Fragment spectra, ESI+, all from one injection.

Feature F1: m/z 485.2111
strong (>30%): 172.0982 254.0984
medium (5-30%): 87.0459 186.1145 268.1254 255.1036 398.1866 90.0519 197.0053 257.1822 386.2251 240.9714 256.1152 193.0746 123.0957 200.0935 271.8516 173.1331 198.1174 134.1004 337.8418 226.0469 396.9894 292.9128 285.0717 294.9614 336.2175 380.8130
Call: Best ion formula, uncertain: C20H34N2NaO10+. A better scan would help confirm this. Retention time: 2.9 min.

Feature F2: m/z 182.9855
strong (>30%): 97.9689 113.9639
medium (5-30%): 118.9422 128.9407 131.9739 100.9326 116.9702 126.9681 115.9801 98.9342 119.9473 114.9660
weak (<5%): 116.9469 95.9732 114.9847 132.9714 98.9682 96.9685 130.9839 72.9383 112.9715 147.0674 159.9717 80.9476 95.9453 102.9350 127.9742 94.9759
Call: Likely inorganic or metal-containing ion. Retention time: 0.3 min.

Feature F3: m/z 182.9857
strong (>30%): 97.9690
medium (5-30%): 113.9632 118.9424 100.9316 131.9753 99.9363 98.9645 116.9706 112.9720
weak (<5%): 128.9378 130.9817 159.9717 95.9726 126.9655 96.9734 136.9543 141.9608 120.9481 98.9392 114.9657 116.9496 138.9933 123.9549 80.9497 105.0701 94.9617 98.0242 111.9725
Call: Likely inorganic or metal-containing ion. Retention time: 0.3 min.

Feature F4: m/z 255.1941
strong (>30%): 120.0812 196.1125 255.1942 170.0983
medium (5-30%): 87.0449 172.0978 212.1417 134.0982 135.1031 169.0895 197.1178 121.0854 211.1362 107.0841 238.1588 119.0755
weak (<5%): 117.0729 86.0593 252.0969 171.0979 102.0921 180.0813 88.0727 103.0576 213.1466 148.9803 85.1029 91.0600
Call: No confident formula. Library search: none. Retention time: 8.0 min.

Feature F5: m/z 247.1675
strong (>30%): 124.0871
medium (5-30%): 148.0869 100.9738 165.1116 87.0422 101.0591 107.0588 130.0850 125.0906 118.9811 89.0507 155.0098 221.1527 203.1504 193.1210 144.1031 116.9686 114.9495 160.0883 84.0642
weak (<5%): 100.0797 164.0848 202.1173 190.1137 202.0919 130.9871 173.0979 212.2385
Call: Best ion formula, uncertain: C12H19N6+. A better scan would help confirm this. Retention time: 7.9 min.

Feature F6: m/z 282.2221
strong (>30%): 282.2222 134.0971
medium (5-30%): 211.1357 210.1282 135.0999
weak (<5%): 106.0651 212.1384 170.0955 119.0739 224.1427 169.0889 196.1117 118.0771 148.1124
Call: Tentatively N-phenyl-4-(2,4,4-trimethylpentan-2-yl)aniline, CC(C)(C)CC(C)(C)c1ccc(Nc2ccccc2)cc1 (C20H27N, [M+H]+). Likely class: Benzene and substituted derivatives. Retention time: 8.4 min.
Structure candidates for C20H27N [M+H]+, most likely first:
  N-phenyl-4-(2,4,4-trimethylpentan-2-yl)aniline, CC(C)(C)CC(C)(C)c1ccc(Nc2ccccc2)cc1 0.58
  DBDPA, CC(C)(C)c1ccc(Nc2ccc(C(C)(C)C)cc2)cc1 0.10
  4-(2-methylheptan-2-yl)-N-phenylaniline, CCCCCC(C)(C)c1ccc(Nc2ccccc2)cc1 0.06
  none of these 0.26

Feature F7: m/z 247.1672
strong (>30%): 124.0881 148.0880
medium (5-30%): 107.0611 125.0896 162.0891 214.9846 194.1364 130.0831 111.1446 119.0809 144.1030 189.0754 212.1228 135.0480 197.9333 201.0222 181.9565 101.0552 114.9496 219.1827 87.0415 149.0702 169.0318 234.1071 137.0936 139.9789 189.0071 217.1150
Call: Best ion formula, uncertain: C12H19N6+. The call may need more than this one scan. Retention time: 7.4 min.

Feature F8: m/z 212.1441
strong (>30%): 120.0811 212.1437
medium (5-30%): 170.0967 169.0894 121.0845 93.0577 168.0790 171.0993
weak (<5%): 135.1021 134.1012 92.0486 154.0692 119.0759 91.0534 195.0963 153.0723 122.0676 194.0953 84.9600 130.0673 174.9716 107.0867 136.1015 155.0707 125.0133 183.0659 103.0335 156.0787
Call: Losses from the precursor: C3H6 to 170.0967. Likely formula C15H17N ([M+H]+, ion C15H18N+). A better scan would help confirm this. Retention time: 6.4 min.
Structure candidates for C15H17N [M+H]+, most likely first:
  N-phenyl-4-propan-2-ylaniline, CC(C)c1ccc(Nc2ccccc2)cc1 0.16
  none of these 0.84

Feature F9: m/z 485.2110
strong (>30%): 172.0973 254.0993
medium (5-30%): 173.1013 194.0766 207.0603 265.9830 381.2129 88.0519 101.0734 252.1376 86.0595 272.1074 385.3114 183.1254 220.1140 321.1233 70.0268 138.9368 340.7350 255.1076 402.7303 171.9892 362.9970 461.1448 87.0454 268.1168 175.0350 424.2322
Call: Best ion formula, uncertain: C20H34N2NaO10+. A better scan would help confirm this. Retention time: 2.8 min.

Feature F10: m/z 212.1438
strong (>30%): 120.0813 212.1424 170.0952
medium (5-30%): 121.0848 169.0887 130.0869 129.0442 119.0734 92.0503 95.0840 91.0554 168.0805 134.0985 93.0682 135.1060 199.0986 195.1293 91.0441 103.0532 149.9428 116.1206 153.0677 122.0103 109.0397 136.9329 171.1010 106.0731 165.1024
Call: Likely formula C15H17N ([M+H]+, ion C15H18N+). Retention time: 7.7 min.
Structure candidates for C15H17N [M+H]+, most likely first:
  N-phenyl-4-propan-2-ylaniline, CC(C)c1ccc(Nc2ccccc2)cc1 0.14
  none of these 0.86

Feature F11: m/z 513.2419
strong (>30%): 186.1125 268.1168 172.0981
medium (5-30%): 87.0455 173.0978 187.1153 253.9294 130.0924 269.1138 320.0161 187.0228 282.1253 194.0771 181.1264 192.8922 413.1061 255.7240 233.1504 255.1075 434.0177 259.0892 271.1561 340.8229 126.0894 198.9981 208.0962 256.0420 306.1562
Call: Small ions: 87.0455 C4H7O2+. Candidate ion formulas, none certain: C28H37N2O5S+, score 0.40. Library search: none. Retention time: 3.3 min.

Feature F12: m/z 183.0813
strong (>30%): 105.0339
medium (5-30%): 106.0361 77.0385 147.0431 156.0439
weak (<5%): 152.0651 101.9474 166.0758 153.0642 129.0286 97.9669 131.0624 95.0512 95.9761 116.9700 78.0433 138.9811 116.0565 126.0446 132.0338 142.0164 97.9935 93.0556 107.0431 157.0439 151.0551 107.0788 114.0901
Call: Losses from the precursor: C6H6 to 105.0339. Likely formula C13H10O ([M+H]+, ion C13H11O+). A better scan would help confirm this. Retention time: 5.7 min.
Structure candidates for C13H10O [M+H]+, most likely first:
  Benzophenone, O=C(c1ccccc1)c1ccccc1 0.31
  Atractylodin, CC=CC#CC#CC=Cc1ccco1 0.09
  Carlina oxide, C(#Cc1ccco1)Cc1ccccc1 0.07
  none of these 0.53

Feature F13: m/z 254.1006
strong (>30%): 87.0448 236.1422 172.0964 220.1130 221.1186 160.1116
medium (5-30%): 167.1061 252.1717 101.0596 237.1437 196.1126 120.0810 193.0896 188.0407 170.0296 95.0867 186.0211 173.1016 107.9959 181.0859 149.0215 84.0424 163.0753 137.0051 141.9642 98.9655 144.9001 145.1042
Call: Losses from the precursor: H2S to 220.1130. Small ions: 120.0810 C8H10N+, 95.0867 C7H11+, 87.0448 C4H7O2+. Possible markers: 120.0810 (phenylalanine immonium). No confident formula. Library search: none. Retention time: 7.6 min.

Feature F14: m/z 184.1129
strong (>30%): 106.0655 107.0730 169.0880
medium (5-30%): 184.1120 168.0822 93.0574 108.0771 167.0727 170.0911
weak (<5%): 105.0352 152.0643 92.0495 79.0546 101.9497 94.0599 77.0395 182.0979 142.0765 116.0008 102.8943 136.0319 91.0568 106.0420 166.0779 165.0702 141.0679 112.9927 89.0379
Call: Losses from the precursor: C6H6 to 106.0655. [M+H]+ of C13H13N; a weak lead is 4-methyl-N-phenylaniline, Cc1ccc(Nc2ccccc2)cc1 or something close to it. Likely class: Benzene and substituted derivatives. Retention time: 6.5 min.

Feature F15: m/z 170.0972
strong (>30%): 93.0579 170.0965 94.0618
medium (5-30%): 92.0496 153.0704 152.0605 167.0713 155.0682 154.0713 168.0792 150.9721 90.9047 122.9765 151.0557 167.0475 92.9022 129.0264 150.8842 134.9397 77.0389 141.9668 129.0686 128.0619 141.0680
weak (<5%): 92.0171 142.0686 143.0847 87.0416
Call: Losses from the precursor: NH3 to 153.0704, C6H6 to 92.0496. The ion is C12H12N+. Likely class: Benzene and substituted derivatives. A better scan would help confirm this. Retention time: 6.0 min.

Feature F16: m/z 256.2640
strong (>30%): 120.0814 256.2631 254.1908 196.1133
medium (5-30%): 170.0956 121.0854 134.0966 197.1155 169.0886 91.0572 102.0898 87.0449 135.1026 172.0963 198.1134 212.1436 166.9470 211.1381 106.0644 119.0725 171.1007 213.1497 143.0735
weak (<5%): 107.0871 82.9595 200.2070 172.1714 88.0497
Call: No confident formula. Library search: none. Retention time: 8.0 min.

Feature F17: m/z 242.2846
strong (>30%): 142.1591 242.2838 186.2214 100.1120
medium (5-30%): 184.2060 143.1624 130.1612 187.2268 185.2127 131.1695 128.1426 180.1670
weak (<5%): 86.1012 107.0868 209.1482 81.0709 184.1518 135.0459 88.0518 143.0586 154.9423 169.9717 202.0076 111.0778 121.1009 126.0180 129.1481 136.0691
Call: Losses from the precursor: C4H8 to 186.2214. Tentatively Tetrabutylammonium, CCCC[N+](CCCC)(CCCC)CCCC (C16H36N, [M]+). Likely class: Organonitrogen compounds. Retention time: 4.7 min.
Structure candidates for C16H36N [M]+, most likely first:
  Tetrabutylammonium, CCCC[N+](CCCC)(CCCC)CCCC 0.59
  none of these 0.41

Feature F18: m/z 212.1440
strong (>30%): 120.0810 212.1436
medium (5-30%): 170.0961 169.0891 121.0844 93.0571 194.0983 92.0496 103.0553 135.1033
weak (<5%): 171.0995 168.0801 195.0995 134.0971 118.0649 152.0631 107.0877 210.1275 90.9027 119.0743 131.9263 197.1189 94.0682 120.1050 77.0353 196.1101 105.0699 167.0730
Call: [M+H]+ of C15H17N; a weak lead is N-phenyl-4-propan-2-ylaniline, CC(C)c1ccc(Nc2ccccc2)cc1 or something close to it. Likely class: Benzene and substituted derivatives. Retention time: 6.7 min.
Structure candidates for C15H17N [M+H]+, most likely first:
  N-phenyl-4-propan-2-ylaniline, CC(C)c1ccc(Nc2ccccc2)cc1 0.38
  none of these 0.62

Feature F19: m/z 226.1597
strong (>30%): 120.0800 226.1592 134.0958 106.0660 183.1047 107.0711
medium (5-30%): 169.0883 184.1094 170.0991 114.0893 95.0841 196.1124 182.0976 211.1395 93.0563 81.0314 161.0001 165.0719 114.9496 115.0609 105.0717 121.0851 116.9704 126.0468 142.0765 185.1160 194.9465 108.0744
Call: Best ion formula, uncertain: C16H20N+. Retention time: 7.2 min.

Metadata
Mass spectrometer: maXis
Sample: method: C18 column, positive mode, maXis; run type: blank
Dataset: 2015 10 05 BacilliInteractions
Repository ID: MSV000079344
